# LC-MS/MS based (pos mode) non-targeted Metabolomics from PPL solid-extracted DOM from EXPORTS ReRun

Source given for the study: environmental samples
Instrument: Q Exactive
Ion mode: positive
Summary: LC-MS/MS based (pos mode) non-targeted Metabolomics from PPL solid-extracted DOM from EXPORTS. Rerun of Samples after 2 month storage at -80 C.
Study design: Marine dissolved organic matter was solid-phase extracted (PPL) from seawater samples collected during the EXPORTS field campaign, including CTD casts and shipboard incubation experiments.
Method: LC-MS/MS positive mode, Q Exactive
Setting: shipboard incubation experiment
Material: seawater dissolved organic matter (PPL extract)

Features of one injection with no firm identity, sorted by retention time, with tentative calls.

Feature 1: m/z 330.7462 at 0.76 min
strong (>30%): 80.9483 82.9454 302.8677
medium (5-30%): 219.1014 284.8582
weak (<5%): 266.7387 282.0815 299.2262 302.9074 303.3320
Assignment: Reads as inorganic or metal-containing ion. Confidence 0.80.

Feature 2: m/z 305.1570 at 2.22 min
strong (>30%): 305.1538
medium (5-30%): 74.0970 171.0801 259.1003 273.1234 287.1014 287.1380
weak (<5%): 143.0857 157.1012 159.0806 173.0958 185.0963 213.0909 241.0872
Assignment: Low-mass fragments fit 159.0806 C11H11O+, 143.0857 C11H11+, 74.0970 C4H12N+.

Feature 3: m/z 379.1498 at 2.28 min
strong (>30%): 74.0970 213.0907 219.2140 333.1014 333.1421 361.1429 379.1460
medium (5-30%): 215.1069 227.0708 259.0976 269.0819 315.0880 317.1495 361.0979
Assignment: Main product ions: 317.1495 C17H21N2O4+, 315.0880 C17H15O6+, 213.0907 C14H13O2+, 74.0970 C4H12N+. Best ion formula, uncertain: C18H23N2O7+. Confidence 0.54.
